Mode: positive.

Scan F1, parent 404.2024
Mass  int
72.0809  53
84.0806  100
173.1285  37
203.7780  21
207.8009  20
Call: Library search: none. Formula candidates: C17H30N3O8+ (72% of fragment height). If right, neutral C17H29N3O8, [M+H]+. If C17H30N3O8+: fragment formulas: 173.1285 C8H17N2O2+, 84.0806 C5H10N+, 72.0809 C4H10N+. RT 12.3 min. CE 50.

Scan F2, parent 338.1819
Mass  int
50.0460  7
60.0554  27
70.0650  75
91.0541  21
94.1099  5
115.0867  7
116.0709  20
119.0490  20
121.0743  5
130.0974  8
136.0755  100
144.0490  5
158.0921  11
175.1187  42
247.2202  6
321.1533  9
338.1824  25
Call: [M+H]+ of C15H23N5O4; probably Kyotorphin, N=C(N)NCCCC(NC(=O)C(N)Cc1ccc(O)cc1)C(=O)O or a near isomer. RT 12.3 min. CE 50.
Annotated peaks: 338.1824 C15H24N5O4+ (precursor); 175.1187 C6H15N4O2+; 158.0921 C6H12N3O2+; 136.0755 C8H10NO+; 130.0974 C5H12N3O+; 119.0490 C8H7O+; 116.0709 C5H10NO2+; 115.0867 C5H11N2O+; 91.0541 C7H7+; 70.0650 C4H8N+
Ranked candidates for C15H23N5O4 [M+H]+: Kyotorphin, N=C(N)NCCCC(NC(=O)C(N)Cc1ccc(O)cc1)C(=O)O 82%; something else 18%

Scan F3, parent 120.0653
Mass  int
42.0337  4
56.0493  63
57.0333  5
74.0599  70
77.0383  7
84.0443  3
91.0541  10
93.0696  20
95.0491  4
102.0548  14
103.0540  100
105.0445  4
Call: Ion formula C4H10NO3+; adduct and structure open. RT 12.3 min. CE 50.
Annotated peaks: 102.0548 C4H8NO2+; 74.0599 C3H8NO+; 57.0333 C3H5O+; 56.0493 C3H6N+

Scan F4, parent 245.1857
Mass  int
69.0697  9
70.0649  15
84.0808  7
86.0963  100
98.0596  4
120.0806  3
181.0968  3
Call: Tentatively H-Leu-Ile-OH, CCC(C)C(NC(=O)C(N)CC(C)C)C(=O)O or a related isomer (C12H24N2O3, [M+H]+). Likely class: Carboxylic acids and derivatives. RT 12.3 min. CE 50.
Annotated peaks: 86.0963 C5H12N+; 84.0808 C5H10N+; 70.0649 C4H8N+; 69.0697 C5H9+

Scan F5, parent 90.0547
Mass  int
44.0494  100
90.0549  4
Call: Tentatively Alanine, CC(N)C(=O)O (C3H7NO2, [M+H]+). Likely class: Carboxylic acids and derivatives. RT 12.3 min. CE 50.
Annotated peaks: 90.0549 C3H8NO2+ (precursor); 44.0494 C2H6N+
Ranked candidates for C3H7NO2 [M+H]+: Alanine, CC(N)C(=O)O 51%; Sarcosine, CNCC(=O)O 13%; something else 36%

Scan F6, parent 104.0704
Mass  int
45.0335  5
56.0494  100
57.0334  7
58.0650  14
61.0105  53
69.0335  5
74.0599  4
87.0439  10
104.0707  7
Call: Likely formula C4H9NO2 ([M+H]+, ion C4H10NO2+). RT 12.3 min. CE 50.
Annotated peaks: 104.0707 C4H10NO2+ (precursor); 87.0439 C4H7O2+; 74.0599 C3H8NO+; 69.0335 C4H5O+; 58.0650 C3H8N+; 57.0334 C3H5O+; 56.0494 C3H6N+; 45.0335 C2H5O+
Ranked candidates for C4H9NO2 [M+H]+: (3-aminooxetan-3-yl)methanol, NC1(CO)COC1 11%; something else 89%

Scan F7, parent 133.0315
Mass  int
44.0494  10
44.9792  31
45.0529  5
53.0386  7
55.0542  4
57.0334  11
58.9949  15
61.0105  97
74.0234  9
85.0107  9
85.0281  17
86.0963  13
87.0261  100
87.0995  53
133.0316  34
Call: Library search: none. No formula scored well. Losses from the precursor: CH2O2 to 87.0261. By mass alone: 85.0281 C4H5O2+, 57.0334 C3H5O+, 53.0386 C4H5+. The spectrum may be mixed. RT 12.3 min. CE 50.

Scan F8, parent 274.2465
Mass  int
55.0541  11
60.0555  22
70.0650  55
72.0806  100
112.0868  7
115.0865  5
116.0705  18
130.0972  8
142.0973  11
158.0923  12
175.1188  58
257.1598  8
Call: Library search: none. No formula scored well. By mass alone: 72.0806 C4H10N+, 70.0650 C4H8N+, 55.0541 C4H7+. Possible markers: 70.0650 (proline immonium). The spectrum may be mixed. RT 12.3 min. CE 50.

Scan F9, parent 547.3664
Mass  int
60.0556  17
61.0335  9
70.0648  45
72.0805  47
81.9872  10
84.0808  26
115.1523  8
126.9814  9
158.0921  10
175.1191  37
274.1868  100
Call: Best ion formula, uncertain: C22H47N10O6+. Likely class: Carboxylic acids and derivatives. RT 12.3 min. CE 50.
Annotated peaks: 274.1868 C11H24N5O3+; 175.1191 C6H15N4O2+; 158.0921 C6H12N3O2+; 84.0808 C5H10N+; 72.0805 C4H10N+; 70.0648 C4H8N+

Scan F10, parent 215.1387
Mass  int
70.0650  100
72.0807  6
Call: [M+H]+ of C10H18N2O3; probably H-Pro-Val-OH, CC(C)C(NC(=O)C1CCCN1)C(=O)O or a near isomer. Likely class: Carboxylic acids and derivatives. RT 12.3 min. CE 50.
Annotated peaks: 72.0807 C4H10N+; 70.0650 C4H8N+
Ranked candidates for C10H18N2O3 [M+H]+: H-Pro-Val-OH, CC(C)C(NC(=O)C1CCCN1)C(=O)O 78%; something else 22%

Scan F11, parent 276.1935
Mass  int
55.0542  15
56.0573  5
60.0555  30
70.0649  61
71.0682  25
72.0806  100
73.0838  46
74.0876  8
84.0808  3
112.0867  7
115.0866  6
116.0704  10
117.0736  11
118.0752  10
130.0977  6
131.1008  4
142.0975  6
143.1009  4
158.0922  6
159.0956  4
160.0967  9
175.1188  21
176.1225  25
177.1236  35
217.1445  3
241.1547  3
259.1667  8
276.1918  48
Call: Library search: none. No formula scored well. By mass alone: 160.0967 C7H14NO3+, 158.0922 C6H12N3O2+, 142.0975 C6H12N3O+, 130.0977 C5H12N3O+, 116.0704 C5H10NO2+, 115.0866 C5H11N2O+, 112.0867 C5H10N3+, 72.0806 C4H10N+, 70.0649 C4H8N+, 55.0542 C4H7+. Possible markers: 70.0649 (proline immonium). The spectrum may be mixed. RT 12.3 min. CE 50.

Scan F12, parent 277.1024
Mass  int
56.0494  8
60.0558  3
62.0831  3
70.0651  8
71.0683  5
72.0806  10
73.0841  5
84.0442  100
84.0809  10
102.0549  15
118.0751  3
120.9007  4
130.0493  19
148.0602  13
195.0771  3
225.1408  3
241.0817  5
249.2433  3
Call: Tentatively Glu-glu, NC(CCC(=O)O)C(=O)NC(CCC(=O)O)C(=O)O or a related isomer (C10H16N2O7, [M+H]+). Likely class: Carboxylic acids and derivatives. RT 12.4 min. CE 50.
Annotated peaks: 241.0817 C10H13N2O5+; 148.0602 C5H10NO4+; 130.0493 C5H8NO3+; 102.0549 C4H8NO2+; 84.0809 C5H10N+; 84.0442 C4H6NO+; 72.0806 C4H10N+; 70.0651 C4H8N+; 56.0494 C3H6N+
Ranked candidates for C10H16N2O7 [M+H]+: Glu-glu, NC(CCC(=O)O)C(=O)NC(CCC(=O)O)C(=O)O 68%; .gamma.-Glutamyl-L-glutamic Acid, NC(CCC(=O)NC(CCC(=O)O)C(=O)O)C(=O)O 7%; something else 25%

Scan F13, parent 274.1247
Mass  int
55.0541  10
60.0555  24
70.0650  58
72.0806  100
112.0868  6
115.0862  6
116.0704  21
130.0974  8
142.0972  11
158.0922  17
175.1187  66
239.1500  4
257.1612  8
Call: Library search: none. No formula scored well. By mass alone: 116.0704 C5H10NO2+, 72.0806 C4H10N+, 70.0650 C4H8N+, 55.0541 C4H7+. Possible markers: 70.0650 (proline immonium). The spectrum may be mixed. RT 12.4 min. CE 50.

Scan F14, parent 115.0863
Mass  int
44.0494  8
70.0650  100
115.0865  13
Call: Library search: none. No formula scored well. Losses from the precursor: CH3NO to 70.0650. By mass alone: 70.0650 C4H8N+, 44.0494 C2H6N+. Possible markers: 70.0650 (proline immonium). RT 12.4 min. CE 50.

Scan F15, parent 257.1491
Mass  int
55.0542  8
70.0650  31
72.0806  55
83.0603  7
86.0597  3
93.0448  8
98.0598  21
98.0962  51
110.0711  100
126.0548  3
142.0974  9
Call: Best ion formula, uncertain: C12H21N2O4+. The spectrum may be mixed. RT 12.4 min. CE 50.
Annotated peaks: 98.0962 C6H12N+; 98.0598 C5H8NO+; 93.0448 C5H5N2+; 83.0603 C4H7N2+; 72.0806 C4H10N+; 70.0650 C4H8N+; 55.0542 C4H7+

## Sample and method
Source: Escherichia coli
Acquired on: Thermo Orbitrap Exploris 240
Sample: strain: clinical isolate; dose: 4x MIC; time: 4 h; material: culture supernatant
Data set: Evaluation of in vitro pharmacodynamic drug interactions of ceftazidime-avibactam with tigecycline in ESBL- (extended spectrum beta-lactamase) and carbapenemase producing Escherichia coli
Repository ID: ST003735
